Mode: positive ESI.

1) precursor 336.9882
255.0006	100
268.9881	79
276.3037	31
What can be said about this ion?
Reads as inorganic or metal-containing ion. A better scan would help confirm this. Estimated probability 0.78. tR 2.7 min.

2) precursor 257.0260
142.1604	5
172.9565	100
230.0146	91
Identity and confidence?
C11H11Cl2N2O+; most likely C11H10Cl2N2O as [M+H]+. No structure assigned. Likely class: Benzene and substituted derivatives. A better scan would help confirm this. Estimated probability 0.81. tR 3.3 min.
Peak assignments: m/z 172.9565 C7H3Cl2O+ (loss of C4H8N2); m/z 230.0146 C10H10Cl2NO+ (loss of HCN)

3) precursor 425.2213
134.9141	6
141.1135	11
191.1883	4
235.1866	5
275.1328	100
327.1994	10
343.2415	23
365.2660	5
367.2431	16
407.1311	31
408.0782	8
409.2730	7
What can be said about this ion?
C23H29N4O4+; most likely C23H28N4O4 as [M+H]+. No structure assigned. A better scan would help confirm this. Estimated probability 0.76. tR 3.2 min.
Peak assignments: m/z 141.1135 C6H13N4+; m/z 275.1328 C19H17NO+•

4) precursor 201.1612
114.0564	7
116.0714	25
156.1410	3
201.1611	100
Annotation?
C10H21N2O2+; most likely C10H20N2O2 as [M+H]+. No structure assigned. Estimated probability 0.81. tR 2.9 min.
Peak assignments: m/z 114.0564 C5H8NO2+ (loss of C5H13N); m/z 116.0714 C5H10NO2+ (loss of C5H11N); m/z 201.1611 C10H21N2O2+ precursor

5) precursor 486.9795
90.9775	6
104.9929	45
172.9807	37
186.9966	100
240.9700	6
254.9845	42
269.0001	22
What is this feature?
Likely salt cluster ion: C10H12O10F3Na6+. Estimated probability 0.77. tR 2.8 min.

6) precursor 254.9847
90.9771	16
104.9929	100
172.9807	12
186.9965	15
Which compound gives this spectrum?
Likely salt cluster ion: C5H7O6Na4+. Estimated probability 0.97. tR 2.7 min.

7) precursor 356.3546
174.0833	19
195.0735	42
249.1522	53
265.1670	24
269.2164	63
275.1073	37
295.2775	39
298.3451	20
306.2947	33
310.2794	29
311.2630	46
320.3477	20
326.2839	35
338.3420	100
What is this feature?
Composition C22H46NO2+; not identified further. Some main peaks are unassigned, so the spectrum may be mixed. tR 3.1 min.

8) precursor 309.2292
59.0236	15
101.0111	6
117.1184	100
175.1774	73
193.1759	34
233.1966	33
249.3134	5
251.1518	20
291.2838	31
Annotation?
Ion formula probably C15H33O6+. A better scan would help confirm this. Some main peaks are unassigned, so the spectrum may be mixed. tR 3.0 min.

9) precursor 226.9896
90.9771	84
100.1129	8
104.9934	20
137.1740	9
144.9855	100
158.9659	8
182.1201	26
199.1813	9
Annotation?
Reads as inorganic or metal-containing ion. Estimated probability 0.80. tR 2.8 min.

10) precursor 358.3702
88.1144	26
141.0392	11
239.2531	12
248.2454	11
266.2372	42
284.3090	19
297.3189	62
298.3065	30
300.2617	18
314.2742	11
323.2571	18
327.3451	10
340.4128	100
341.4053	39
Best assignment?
Ion formula probably C22H48NO2+. A better scan would help confirm this. Some main peaks are unassigned, so the spectrum may be mixed. tR 3.1 min.

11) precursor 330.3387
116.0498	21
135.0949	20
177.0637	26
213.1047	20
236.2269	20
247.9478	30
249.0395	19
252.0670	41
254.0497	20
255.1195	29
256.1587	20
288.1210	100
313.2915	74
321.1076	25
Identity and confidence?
Ion formula probably C20H44NO2+. Some main peaks are unassigned, so the spectrum may be mixed. tR 2.9 min.

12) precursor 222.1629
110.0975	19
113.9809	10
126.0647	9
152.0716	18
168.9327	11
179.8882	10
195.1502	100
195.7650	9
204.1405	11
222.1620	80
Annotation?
By mass alone: 110.0975 C7H12N+. tR 2.9 min.

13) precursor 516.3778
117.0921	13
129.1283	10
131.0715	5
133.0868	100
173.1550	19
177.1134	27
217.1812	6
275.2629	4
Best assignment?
[M+NH4]+ of C24H50O10; best candidate, uncertain: CCCCCCOCCOCCOCCOCCOCCOCCOCCOCCOCCO. Likely class: Organooxygen compounds. Estimated probability 0.61. tR 3.5 min.
Peak assignments: m/z 117.0921 C6H13O2+; m/z 129.1283 C8H17O+; m/z 131.0715 C6H11O3+; m/z 133.0868 C6H13O3+; m/z 173.1550 C10H21O2+; m/z 177.1134 C8H17O4+; m/z 217.1812 C12H25O3+
Chance of each structure for C24H50O10 [M+NH4]+: CCCCCCOCCOCCOCCOCCOCCOCCOCCOCCOCCO, p=0.61; CCC(C)CCOCCOCCOCCOCCOCCOCCOCCOCCOCCO (in silico), p=0.03; none of these, p=0.36

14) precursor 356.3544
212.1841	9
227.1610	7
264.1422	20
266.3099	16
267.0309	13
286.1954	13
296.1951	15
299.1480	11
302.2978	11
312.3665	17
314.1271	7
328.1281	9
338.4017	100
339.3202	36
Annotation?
Ion formula probably C22H46NO2+. Some main peaks are unassigned, so the spectrum may be mixed. tR 3.8 min.

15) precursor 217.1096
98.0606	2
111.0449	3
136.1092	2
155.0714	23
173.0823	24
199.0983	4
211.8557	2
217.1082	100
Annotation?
Precursor loses H2O to 199.0983. By mass alone: 173.0823 C8H13O4+, 155.0714 C8H11O3+, 111.0449 C6H7O2+, 98.0606 C5H8NO+. tR 3.0 min.

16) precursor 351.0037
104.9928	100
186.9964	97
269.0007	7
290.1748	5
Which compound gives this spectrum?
Likely salt cluster ion: C8H12O8Na5+. Estimated probability 0.97. tR 2.7 min.

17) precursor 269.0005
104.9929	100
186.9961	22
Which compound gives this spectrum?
Likely salt cluster ion: C6H9O6Na4+. Estimated probability 0.97. tR 2.8 min.

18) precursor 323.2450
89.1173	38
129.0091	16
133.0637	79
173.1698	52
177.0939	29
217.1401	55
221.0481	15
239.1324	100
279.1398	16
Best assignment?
Composition C16H35O6+; not identified further. A better scan would help confirm this. Some main peaks are unassigned, so the spectrum may be mixed. tR 3.7 min.

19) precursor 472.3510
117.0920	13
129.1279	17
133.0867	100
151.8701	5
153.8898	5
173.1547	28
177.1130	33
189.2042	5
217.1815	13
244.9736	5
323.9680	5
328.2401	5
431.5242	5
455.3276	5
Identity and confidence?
[M+NH4]+ of C22H46O9; best candidate, uncertain: CCCCCCOCCOCCOCCOCCOCCOCCOCCOCCO. Likely class: Organooxygen compounds. Estimated probability 0.64. tR 3.5 min.
Peak assignments: m/z 117.0920 C6H13O2+; m/z 129.1279 C8H17O+; m/z 133.0867 C6H13O3+; m/z 173.1547 C10H21O2+; m/z 177.1130 C8H17O4+; m/z 217.1815 C12H25O3+
Chance of each structure for C22H46O9 [M+NH4]+: CCCCCCOCCOCCOCCOCCOCCOCCOCCOCCO, p=0.64; CCC(C)CCOCCOCCOCCOCCOCCOCCOCCOCCO, p=0.08; none of these, p=0.28

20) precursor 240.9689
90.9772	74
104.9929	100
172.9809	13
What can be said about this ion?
Likely salt cluster ion: C4H5O6Na4+. Estimated probability 0.97. tR 2.7 min.

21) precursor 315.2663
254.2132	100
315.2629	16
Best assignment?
Ranked ion formulas (unconfirmed): C17H35N2O3+ (54% of fragment height). tR 3.0 min.

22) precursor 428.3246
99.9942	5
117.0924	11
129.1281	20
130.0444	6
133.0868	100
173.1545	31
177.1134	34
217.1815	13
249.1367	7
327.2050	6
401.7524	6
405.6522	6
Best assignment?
[M+NH4]+ of C20H42O8; best candidate, uncertain: CCCCCCOCCOCCOCCOCCOCCOCCOCCO. Likely class: Organooxygen compounds. Estimated probability 0.50. tR 3.5 min.
Peak assignments: m/z 117.0924 C6H13O2+; m/z 129.1281 C8H17O+; m/z 133.0868 C6H13O3+; m/z 173.1545 C10H21O2+; m/z 177.1134 C8H17O4+; m/z 217.1815 C12H25O3+
Chance of each structure for C20H42O8 [M+NH4]+: CCCCCCOCCOCCOCCOCCOCCOCCOCCO, p=0.50; CCC(C)CCOCCOCCOCCOCCOCCOCCOCCO, p=0.10; CC(C)(C)CCOCCOCCOCCOCCOCCOCCOCCO, p=0.06; CCCC(C)COCCOCCOCCOCCOCCOCCOCCO, p=0.03; none of these, p=0.31

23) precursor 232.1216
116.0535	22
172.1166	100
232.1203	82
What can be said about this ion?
Ion formula probably C11H22NS2+. Estimated probability 0.85. tR 3.0 min.
Peak assignments: m/z 116.0535 C5H10NS+ (loss of C6H12S); m/z 172.1166 C9H18NS+ (loss of C2H4S); m/z 232.1203 C11H22NS2+ precursor

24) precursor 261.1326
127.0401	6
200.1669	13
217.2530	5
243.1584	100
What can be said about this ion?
Ion formula probably C10H22NaO6+. A better scan would help confirm this. Some main peaks are unassigned, so the spectrum may be mixed. tR 2.7 min.

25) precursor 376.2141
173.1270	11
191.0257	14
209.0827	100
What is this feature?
Ion formula probably C21H30NO5+. Estimated probability 0.75. tR 3.3 min.
Peak assignments: m/z 209.0827 C11H13O4+ (loss of C10H17NO)

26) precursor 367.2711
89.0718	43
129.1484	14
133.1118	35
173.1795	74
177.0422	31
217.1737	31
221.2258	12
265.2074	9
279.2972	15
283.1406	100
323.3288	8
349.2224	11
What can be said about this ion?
Composition C18H39O7+; not identified further. A better scan would help confirm this. Some main peaks are unassigned, so the spectrum may be mixed. tR 3.6 min.

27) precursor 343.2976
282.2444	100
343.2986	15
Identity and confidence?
Composition C19H39N2O3+; not identified further. A better scan would help confirm this. Estimated probability 0.97. tR 3.6 min.
Peak assignments: m/z 282.2444 C17H32NO2+ (loss of C2H7NO); m/z 343.2986 C19H39N2O3+ precursor

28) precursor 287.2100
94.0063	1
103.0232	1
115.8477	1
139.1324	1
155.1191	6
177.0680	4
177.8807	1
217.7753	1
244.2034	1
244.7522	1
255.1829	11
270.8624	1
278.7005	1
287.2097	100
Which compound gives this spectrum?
Precursor loses CH4O to 255.1829. By mass alone: 155.1191 C8H15N2O+. tR 2.8 min.

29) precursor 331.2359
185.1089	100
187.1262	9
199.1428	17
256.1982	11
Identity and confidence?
Ranked ion formulas (unconfirmed): C15H31N4O4+ (41% of fragment height). tR 2.6 min.

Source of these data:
Organism: Homo sapiens
Acquired on: LTQ Orbitrap Velos
Study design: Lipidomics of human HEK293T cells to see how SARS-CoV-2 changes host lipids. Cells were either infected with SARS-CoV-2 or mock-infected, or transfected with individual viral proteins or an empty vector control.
Sample metadata: material: cells; treatment: viral protein orf7a plasmid; strain: HEK293T; time: 48 h
Data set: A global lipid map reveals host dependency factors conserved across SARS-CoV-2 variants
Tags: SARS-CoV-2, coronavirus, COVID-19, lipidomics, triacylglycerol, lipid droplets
